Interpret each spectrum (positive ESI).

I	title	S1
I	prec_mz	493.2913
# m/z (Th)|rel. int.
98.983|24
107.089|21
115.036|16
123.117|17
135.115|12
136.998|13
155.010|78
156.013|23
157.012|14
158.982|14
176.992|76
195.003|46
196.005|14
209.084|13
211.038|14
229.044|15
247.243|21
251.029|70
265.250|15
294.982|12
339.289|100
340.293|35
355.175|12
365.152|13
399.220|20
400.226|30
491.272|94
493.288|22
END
Tentative composition C22H47NaO8P+. This ion alone may not settle the call. (p = 0.60). tR 453 s.

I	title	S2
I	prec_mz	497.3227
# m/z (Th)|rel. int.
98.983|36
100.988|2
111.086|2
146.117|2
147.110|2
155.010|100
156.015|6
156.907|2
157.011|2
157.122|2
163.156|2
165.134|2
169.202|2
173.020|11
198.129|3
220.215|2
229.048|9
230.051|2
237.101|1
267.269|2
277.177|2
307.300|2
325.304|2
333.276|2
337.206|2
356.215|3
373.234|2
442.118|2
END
Main product ions: 173.020 C3H10O6P+, 155.010 C3H8O5P+, 98.983 H4O4P+. A weak lead: LPG O-18:1, C24H49O8P, [M+H]+. (p = 0.53). tR 513 s.

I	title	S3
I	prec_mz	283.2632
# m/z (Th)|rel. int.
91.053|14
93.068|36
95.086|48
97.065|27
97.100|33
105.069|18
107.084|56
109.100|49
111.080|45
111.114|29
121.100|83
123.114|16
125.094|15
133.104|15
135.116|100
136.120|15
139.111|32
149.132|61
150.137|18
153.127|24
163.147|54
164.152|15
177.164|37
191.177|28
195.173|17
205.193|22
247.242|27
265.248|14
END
Main product ions: 149.132 C11H17+, 135.116 C10H15+, 121.100 C9H13+. C18H35O2+; most likely C18H34O2 as [M+H]+. No structure assigned. Class: Fatty Acyls. (p = 0.85). tR 499 s.

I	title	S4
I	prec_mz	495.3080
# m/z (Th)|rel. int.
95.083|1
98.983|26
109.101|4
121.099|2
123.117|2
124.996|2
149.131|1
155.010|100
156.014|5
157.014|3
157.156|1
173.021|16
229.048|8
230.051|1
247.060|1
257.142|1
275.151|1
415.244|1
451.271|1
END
C24H48O8P+; most likely C24H47O8P as [M+H]+. No structure assigned. Class: Glycerophospholipids. (p = 0.97). tR 468 s.

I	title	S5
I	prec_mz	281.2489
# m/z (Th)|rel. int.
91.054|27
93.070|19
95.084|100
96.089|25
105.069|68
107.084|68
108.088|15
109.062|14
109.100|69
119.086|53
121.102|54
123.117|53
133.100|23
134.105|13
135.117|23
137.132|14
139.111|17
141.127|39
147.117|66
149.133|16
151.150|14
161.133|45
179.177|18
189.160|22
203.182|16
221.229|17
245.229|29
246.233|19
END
Tentative composition C18H33O2+. (p = 0.76). tR 504 s.

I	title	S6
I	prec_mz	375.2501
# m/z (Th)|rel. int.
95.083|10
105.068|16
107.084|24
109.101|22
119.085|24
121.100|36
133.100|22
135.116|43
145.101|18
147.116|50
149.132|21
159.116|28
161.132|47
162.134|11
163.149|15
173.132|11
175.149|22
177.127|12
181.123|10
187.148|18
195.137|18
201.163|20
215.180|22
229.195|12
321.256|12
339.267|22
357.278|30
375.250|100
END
Peaks explained: 161.132 C12H17+, 147.116 C11H15+, 135.116 C10H15+, 121.100 C9H13+. Tentative composition C23H35O4+. (p = 0.78). tR 473 s.

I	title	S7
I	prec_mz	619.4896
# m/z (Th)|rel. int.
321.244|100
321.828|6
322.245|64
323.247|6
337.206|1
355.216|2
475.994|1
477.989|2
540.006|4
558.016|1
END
Tentative composition C36H68NaO6+. (p = 0.82). tR 504 s.

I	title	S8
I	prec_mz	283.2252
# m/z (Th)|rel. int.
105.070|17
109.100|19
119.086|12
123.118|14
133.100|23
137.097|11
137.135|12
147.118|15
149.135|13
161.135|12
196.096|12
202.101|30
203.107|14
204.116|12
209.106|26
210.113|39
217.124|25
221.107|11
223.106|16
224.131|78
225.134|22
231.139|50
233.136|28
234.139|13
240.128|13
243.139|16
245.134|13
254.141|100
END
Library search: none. No formula scored well. Fragments with one fitting formula: 137.097 C9H13O+. tR 455 s.

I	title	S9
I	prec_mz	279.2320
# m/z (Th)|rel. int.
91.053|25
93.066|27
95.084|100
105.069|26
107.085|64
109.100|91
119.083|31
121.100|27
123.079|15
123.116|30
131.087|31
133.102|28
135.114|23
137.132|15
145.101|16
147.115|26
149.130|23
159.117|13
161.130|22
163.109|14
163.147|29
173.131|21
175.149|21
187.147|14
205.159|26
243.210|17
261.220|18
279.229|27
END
A weak lead: FA 18:3, C18H30O2, [M+H]+. (p = 0.51). tR 537 s.

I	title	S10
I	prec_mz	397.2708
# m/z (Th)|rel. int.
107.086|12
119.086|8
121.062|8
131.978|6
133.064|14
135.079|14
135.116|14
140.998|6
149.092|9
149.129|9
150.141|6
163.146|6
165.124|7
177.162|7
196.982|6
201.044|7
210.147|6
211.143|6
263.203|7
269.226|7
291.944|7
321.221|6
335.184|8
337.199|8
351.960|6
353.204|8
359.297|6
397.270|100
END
Tentative composition C24H38NaO3+. This ion alone may not settle the call. tR 472 s.

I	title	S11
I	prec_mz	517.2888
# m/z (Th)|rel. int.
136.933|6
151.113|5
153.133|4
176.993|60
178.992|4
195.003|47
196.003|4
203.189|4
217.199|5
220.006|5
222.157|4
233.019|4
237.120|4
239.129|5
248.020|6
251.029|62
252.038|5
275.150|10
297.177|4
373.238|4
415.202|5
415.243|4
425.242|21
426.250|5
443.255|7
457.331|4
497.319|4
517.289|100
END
A weak lead: LPG O-18:2, C24H47O8P, [M+Na]+. (p = 0.61). tR 469 s.

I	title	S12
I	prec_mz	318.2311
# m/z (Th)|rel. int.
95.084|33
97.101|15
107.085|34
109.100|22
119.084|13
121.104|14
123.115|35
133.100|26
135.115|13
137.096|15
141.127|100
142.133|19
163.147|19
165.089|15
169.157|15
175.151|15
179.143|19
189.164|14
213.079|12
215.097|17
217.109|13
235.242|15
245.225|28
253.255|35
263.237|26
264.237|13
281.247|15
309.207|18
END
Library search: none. No formula scored well. Fragments with one fitting formula: 97.101 C7H13+. tR 510 s.

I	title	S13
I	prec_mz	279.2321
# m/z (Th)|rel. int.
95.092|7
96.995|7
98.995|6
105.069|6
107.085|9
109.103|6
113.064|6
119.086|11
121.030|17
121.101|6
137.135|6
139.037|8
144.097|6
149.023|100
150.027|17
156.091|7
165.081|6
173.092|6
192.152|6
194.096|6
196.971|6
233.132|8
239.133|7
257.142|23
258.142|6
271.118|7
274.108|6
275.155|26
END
Fragments: 121.101 C9H13+, 119.086 C9H11+, 107.085 C8H11+, 105.069 C8H9+. Tentative composition C18H31O2+. May be an in-source fragment. Much of the strong signal is not assigned to this ion. tR 469 s.

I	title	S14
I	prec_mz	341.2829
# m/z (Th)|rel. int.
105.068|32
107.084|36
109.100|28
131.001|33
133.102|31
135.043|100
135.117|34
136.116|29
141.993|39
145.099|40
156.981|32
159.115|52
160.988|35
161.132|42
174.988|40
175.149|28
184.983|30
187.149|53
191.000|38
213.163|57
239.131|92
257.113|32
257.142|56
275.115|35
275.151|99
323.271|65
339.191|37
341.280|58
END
Composition C24H37O+; not identified further. A better scan would help confirm this. Much of the strong signal is not assigned to this ion. tR 464 s.

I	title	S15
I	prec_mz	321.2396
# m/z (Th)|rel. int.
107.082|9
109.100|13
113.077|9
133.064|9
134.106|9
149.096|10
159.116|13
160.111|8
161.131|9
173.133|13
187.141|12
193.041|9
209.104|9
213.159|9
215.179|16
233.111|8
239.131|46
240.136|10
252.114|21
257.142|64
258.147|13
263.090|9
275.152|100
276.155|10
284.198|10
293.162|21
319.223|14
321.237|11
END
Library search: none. No formula scored well. tR 465 s.

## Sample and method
Organism: Homo sapiens
Acquired on: maXis
Material: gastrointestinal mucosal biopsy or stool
Method: organic extract, maXis
Dataset: Human dataset
Tags: Human, Gastrointestinal tract
